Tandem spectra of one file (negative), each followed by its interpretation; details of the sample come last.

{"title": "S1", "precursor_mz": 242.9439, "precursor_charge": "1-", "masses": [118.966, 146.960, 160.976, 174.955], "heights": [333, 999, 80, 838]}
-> Likely inorganic or metal-containing ion. A better scan would help confirm this. RT 712 s. Collision energy 35.

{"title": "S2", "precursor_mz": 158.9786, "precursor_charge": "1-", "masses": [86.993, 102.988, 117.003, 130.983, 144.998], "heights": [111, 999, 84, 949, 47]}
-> Reads as magnesium adduct ion (MgC3H3O6-). RT 712 s. Collision energy 35.

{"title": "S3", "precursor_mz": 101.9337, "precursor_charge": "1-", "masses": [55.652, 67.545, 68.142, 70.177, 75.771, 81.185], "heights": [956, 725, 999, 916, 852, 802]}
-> Likely inorganic or metal-containing ion. A better scan would help confirm this. RT 712 s. Collision energy 35.

{"title": "S4", "precursor_mz": 464.3156, "precursor_charge": "1-", "masses": [78.958, 140.011, 196.037, 403.260, 464.312], "heights": [357, 207, 32, 137, 999], "annotation": ["O3P-", "C2H7NO4P-", "C5H11NO5P-", "C21H40O5P- (C2H7NO lost)", "precursor"]}
-> Likely the lipid LPE O-18:1 (C23H48NO6P, [M-H]-). RT 712 s. Collision energy 35.

{"title": "S5", "precursor_mz": 471.2433, "precursor_charge": "1-", "masses": [96.960, 471.240], "heights": [346, 999], "annotation": ["HO4S-", "precursor"]}
-> Ion C24H39O7S-, likely [M-H]- of C24H40O7S; structure open. Class: Steroids and steroid derivatives. RT 712 s. Collision energy 35.
Ranked candidates for C24H40O7S [M-H]-: 3-Ketopetromyzonol sulfate, CC(CCCOS(=O)(=O)O)C1CCC2C3C(O)CC4CC(=O)CCC4(C)C3CC(O)C12C 8%; CC(CCCOS(=O)(=O)O)C1CCCC2C1C(O)CC1C2C(O)CC2CC(=O)CCC21C 7%; Ursodeoxycholic acid 3-sulfate, CC(CCC(=O)O)C1CCC2C3C(O)CC4CC(OS(=O)(=O)O)CCC4(C)C3CCC12C 4%; CC(CCC(=O)O)C1CCC2C3CCC4CC(O)(OS(=O)(=O)O)CCC4(C)C3CCC12C 3%; something else 78%

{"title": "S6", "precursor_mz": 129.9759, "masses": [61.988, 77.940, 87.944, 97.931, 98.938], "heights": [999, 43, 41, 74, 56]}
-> Likely inorganic or metal-containing ion. A better scan would help confirm this. RT 714 s. Collision energy 35.

{"title": "S7", "precursor_mz": 112.9856, "masses": [68.995, 84.990, 112.985], "heights": [999, 62, 107], "annotation": ["CF3- (CO2 lost)", "CF3O- (CO lost)", "precursor"]}
-> Tentatively Trifluoroacetic acid, O=C(O)C(F)(F)F (C2HF3O2, [M-H]-). RT 715 s. Collision energy 35.
Ranked candidates for C2HF3O2 [M-H]-: Trifluoroacetic acid, O=C(O)C(F)(F)F 53%; 2,2-difluoro-2-hydroxyacetyl fluoride, O=C(F)C(O)(F)F 14%; fluoro 2,2-difluoroacetate, O=C(OF)C(F)F 3%; something else 30%

{"title": "S8", "precursor_mz": 259.0287, "precursor_charge": "1-", "masses": [92.026, 93.034, 136.016, 137.024, 179.070, 259.027], "heights": [154, 66, 104, 98, 999, 130], "annotation": ["C6H4O-•", "C6H5O-", "C7H4O3-•", "C7H5O3-", "C10H11O3- (piece *Oc1ccc(C(=O)OCCC)cc1)", "precursor"]}
-> [M-H]- of C10H12O6S, probably propyl 4-hydroxybenzoate sulfate, CCCOC(=O)c1ccc(OS(=O)(=O)O)cc1. Class: Benzene and substituted derivatives. RT 715 s. Collision energy 35.
Ranked candidates for C10H12O6S [M-H]-: propyl 4-hydroxybenzoate sulfate, CCCOC(=O)c1ccc(OS(=O)(=O)O)cc1 76%; something else 24%

{"title": "S9", "precursor_mz": 172.9915, "masses": [79.957, 93.034, 172.991], "heights": [88, 999, 251], "annotation": ["", "C6H5O- (SO3 lost)", "precursor"]}
-> Tentatively Phenylsulfate, O=S(=O)(O)Oc1ccccc1 (C6H6O4S, [M-H]-). RT 715 s. Collision energy 35.
Ranked candidates for C6H6O4S [M-H]-: Phenylsulfate, O=S(=O)(O)Oc1ccccc1 50%; something else 50%

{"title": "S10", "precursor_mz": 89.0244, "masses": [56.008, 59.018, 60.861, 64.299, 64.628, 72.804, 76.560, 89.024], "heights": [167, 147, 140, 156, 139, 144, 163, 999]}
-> The ion is C3H5O3-. A better scan would help confirm this. Some main peaks are unassigned, so the spectrum may be mixed. RT 716 s. Collision energy 35.

{"title": "S11", "precursor_mz": 379.1571, "masses": [146.960, 174.955, 183.011, 242.942, 311.167], "heights": [149, 361, 92, 40, 999], "annotation": ["", "", "C8H7O3S-", "", "C17H27O3S- (CHNaO2 lost)"]}
-> Ion C18H28NaO5S-, likely [M-H+HCOONa]- of C17H28O3S; structure open. Class: Benzene and substituted derivatives. Another ion of the same compound would help confirm this. RT 716 s. Collision energy 35.

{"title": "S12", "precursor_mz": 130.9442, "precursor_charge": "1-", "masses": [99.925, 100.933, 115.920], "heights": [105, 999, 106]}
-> Likely inorganic or metal-containing ion. RT 716 s. Collision energy 35.

{"title": "S13", "precursor_mz": 187.0072, "precursor_charge": "1-", "masses": [79.957, 107.050, 187.006], "heights": [186, 999, 280], "annotation": ["", "C7H7O- (piece *Oc1ccc(C)cc1)", "precursor"]}
-> [M-H]- of C7H8O4S, probably p-Cresol sulfate, Cc1ccc(OS(=O)(=O)O)cc1. Class: Organic sulfuric acids and derivatives. RT 717 s. Collision energy 35.
Ranked candidates for C7H8O4S [M-H]-: p-Cresol sulfate, Cc1ccc(OS(=O)(=O)O)cc1 74%; o-cresol sulfate, Cc1ccccc1OS(=O)(=O)O 5%; something else 21%

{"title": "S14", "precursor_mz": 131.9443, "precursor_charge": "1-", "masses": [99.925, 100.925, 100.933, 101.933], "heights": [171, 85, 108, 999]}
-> Likely inorganic or metal-containing ion. RT 717 s. Collision energy 35.

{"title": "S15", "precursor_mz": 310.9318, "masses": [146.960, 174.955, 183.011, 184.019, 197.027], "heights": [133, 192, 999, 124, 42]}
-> Likely inorganic or metal-containing ion. A better scan would help confirm this. The spectrum may be mixed. RT 718 s. Collision energy 35.

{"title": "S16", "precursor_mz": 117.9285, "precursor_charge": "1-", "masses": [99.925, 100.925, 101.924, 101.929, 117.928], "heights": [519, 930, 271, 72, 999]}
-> Likely inorganic or metal-containing ion. A better scan would help confirm this. RT 718 s. Collision energy 35.

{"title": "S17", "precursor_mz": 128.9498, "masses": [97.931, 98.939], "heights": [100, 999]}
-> Likely inorganic or metal-containing ion. RT 719 s. Collision energy 35.

{"title": "S18", "precursor_mz": 112.9856, "masses": [68.995, 84.990, 112.985], "heights": [999, 86, 81], "annotation": ["CF3- (CO2 lost)", "CF3O- (CO lost)", "precursor"]}
-> [M-H]- of C2HF3O2, probably Trifluoroacetic acid, O=C(O)C(F)(F)F. RT 720 s. Collision energy 35.
Ranked candidates for C2HF3O2 [M-H]-: Trifluoroacetic acid, O=C(O)C(F)(F)F 81%; something else 19%

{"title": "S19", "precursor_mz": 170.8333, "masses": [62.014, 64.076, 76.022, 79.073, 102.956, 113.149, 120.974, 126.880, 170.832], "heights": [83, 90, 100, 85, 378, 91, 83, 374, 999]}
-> Likely inorganic or metal-containing ion. A better scan would help confirm this. RT 721 s. Collision energy 35.

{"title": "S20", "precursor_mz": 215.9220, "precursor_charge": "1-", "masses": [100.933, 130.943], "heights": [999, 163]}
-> Likely inorganic or metal-containing ion. RT 721 s. Collision energy 35.

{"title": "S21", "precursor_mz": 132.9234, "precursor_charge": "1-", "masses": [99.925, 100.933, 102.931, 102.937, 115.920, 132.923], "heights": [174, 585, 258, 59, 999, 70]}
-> Likely inorganic or metal-containing ion. RT 722 s. Collision energy 35.

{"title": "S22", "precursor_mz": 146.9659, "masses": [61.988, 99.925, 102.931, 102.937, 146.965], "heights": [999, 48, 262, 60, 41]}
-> Likely inorganic or metal-containing ion. A better scan would help confirm this. RT 723 s. Collision energy 35.

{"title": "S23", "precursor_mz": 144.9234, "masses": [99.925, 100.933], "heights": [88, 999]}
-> Likely inorganic or metal-containing ion. RT 726 s. Collision energy 35.

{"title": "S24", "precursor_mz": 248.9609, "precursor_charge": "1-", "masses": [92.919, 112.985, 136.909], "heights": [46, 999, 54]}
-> Likely inorganic or metal-containing ion. A better scan would help confirm this. RT 726 s. Collision energy 35.

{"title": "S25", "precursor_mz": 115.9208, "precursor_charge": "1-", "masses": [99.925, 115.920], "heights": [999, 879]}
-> Likely inorganic or metal-containing ion. A better scan would help confirm this. RT 727 s. Collision energy 35.

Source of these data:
Species: Homo sapiens
Instrument: Thermo Fusion Tribrid Orbitrap
Preparation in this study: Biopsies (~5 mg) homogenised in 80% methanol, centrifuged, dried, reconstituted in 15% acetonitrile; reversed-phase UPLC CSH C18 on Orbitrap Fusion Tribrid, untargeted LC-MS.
Material: colon biopsy
Treatment: after FMT-AID
Clinical group: ulcerative colitis
Sample: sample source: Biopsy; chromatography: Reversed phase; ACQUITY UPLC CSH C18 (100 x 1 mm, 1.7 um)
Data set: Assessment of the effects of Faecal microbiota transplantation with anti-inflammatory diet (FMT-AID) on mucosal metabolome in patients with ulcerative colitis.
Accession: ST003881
